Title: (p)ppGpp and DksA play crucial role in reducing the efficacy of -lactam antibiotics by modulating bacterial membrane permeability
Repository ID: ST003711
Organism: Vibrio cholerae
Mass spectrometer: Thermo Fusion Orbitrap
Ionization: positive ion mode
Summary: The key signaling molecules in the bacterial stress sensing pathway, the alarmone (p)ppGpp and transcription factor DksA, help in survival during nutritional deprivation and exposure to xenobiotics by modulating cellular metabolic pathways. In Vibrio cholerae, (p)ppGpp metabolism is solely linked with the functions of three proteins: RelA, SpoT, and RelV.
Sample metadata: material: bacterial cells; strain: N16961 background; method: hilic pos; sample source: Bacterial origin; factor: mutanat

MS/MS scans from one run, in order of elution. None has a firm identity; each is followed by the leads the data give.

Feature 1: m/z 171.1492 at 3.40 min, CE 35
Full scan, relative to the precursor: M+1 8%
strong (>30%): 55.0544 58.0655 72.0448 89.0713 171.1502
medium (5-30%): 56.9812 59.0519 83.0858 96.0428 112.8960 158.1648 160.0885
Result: C9H19N2O+; most likely C9H18N2O as [M+H]+. No structure assigned. Confidence 0.87.
Peak formulas, by exact mass: 171.1502 C9H19N2O+ precursor; 89.0713 C3H9N2O+ loss of C6H10; 83.0858 C6H11+ loss of C3H8N2O; 72.0448 C3H6NO+ loss of C6H13N; 58.0655 C3H8N+; 55.0544 C4H7+

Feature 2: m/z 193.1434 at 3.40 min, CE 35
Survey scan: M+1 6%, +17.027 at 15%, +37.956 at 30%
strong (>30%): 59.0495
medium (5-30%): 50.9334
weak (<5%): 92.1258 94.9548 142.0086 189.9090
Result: Tentative composition C9H21O4+. Confidence 0.73.
Peak formulas, by exact mass: 59.0495 C3H7O+

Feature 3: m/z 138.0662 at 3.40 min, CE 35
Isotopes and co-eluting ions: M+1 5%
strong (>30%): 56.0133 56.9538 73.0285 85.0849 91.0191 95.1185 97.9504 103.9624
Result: C6H8N3O+; most likely C6H7N3O as [M+H]+. No structure assigned.

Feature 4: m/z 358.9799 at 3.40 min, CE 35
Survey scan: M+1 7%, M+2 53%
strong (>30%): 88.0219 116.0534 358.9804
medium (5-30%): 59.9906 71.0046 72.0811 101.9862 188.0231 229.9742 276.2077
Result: Reads as aluminium adduct ion (AlC15H8O7S+). Confidence 0.62.

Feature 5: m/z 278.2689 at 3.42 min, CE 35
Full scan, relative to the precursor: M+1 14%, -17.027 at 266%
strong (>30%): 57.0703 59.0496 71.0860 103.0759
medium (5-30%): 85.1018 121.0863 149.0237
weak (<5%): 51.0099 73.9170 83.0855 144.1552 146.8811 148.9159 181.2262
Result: [M+NH4]+ of C15H32O3; a weak lead is 1-[2-(2-methoxyethoxy)ethoxy]decane, CCCCCCCCCCOCCOCCOC or something close to it. Likely class: Organooxygen compounds. Confidence 0.52.
Candidates for C15H32O3 [M+NH4]+, with the chance of each: 1-[2-(2-methoxyethoxy)ethoxy]decane, CCCCCCCCCCOCCOCCOC (0.52); 2-(1-decoxypropan-2-yloxy)ethanol, CCCCCCCCCCOCC(C)OCCO (0.04); not listed (0.44)
Peak formulas, by exact mass: 121.0863 C5H13O3+; 103.0759 C5H11O2+; 85.1018 C6H13+; 71.0860 C5H11+; 59.0496 C3H7O+; 57.0703 C4H9+

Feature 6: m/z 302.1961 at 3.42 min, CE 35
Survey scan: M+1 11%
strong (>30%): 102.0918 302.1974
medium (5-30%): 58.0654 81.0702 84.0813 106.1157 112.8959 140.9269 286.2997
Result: Tentative composition C15H28NO5+. Confidence 0.61.
Candidates for C15H27NO5 [M+H]+, with the chance of each: CC1(C)CC(OC(=O)CCC(=O)O)CC(C)(C)N1CCO (0.12); not listed (0.88)
Peak formulas, by exact mass: 302.1974 C15H28NO5+ precursor; 102.0918 C5H12NO+; 84.0813 C5H10N+; 81.0702 C6H9+; 58.0654 C3H8N+

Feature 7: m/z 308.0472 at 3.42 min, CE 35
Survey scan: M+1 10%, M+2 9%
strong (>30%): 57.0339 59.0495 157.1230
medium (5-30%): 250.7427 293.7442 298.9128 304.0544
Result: [M+K]+ of C10H12N4O5; a weak lead is Inosine, O=c1nc[nH]c2c1ncn2C1OC(CO)C(O)C1O or something close to it. What was isolated is the M+1 isotope of that ion. Confidence 0.65.

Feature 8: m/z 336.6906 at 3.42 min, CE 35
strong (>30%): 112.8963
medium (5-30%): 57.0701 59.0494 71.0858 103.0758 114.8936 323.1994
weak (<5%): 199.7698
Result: Likely inorganic or metal-containing ion. Confidence 0.80.

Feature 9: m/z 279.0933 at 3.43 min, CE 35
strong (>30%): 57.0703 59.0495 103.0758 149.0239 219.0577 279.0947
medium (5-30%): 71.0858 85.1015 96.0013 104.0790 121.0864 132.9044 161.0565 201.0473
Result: Tentative composition C18H16OP+. The spectrum may be mixed.

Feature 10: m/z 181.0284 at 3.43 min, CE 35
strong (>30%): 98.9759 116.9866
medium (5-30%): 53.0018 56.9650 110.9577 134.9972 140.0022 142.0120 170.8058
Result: Likely inorganic or metal-containing ion. Confidence 0.80.

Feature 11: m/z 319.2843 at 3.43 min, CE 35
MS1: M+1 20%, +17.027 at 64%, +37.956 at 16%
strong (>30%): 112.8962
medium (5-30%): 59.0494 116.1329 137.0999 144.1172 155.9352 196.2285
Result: Tentative composition C18H39O4+. This ion alone may not settle the call. Much of the strong signal is not assigned to this ion.

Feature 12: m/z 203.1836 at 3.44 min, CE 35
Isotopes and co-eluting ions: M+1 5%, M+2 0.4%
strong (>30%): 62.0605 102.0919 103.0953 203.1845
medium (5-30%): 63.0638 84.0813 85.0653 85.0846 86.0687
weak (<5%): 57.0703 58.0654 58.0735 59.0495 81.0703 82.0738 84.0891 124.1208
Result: Composition C11H24NO2+; not identified further. Likely class: Piperidines. What was isolated is the M+1 isotope of that ion. Confidence 0.98.

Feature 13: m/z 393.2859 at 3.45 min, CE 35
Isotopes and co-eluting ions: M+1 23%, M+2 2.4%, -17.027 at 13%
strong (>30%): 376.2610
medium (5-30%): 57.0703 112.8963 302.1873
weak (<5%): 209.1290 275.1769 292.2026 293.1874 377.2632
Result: [M+NH4]+ of C21H33N3O3; a weak lead is CC(C)(C)C(=O)Nc1cc(NC(=O)C(C)(C)C)cc(NC(=O)C(C)(C)C)c1 or something close to it. Likely class: Benzene and substituted derivatives. Confidence 0.51.
Candidates for C21H33N3O3 [M+NH4]+, with the chance of each: CC(C)(C)C(=O)Nc1cc(NC(=O)C(C)(C)C)cc(NC(=O)C(C)(C)C)c1 (0.36); not listed (0.64)
Peak formulas, by exact mass: 376.2610 C21H34N3O3+ loss of NH3; 209.1290 C11H17N2O2+; 57.0703 C4H9+

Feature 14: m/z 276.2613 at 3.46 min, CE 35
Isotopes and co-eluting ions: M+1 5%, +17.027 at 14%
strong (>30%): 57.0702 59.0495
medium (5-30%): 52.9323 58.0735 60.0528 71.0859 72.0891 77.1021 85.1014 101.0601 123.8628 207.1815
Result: C16H35O3+; most likely C16H34O3 as [M+H]+. No structure assigned. What was isolated is the M+1 isotope of that ion. Confidence 0.92.

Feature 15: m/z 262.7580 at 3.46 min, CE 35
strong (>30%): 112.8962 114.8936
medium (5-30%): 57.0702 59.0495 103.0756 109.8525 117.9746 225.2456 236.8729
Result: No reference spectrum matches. No confident formula. The spectrum may be mixed.
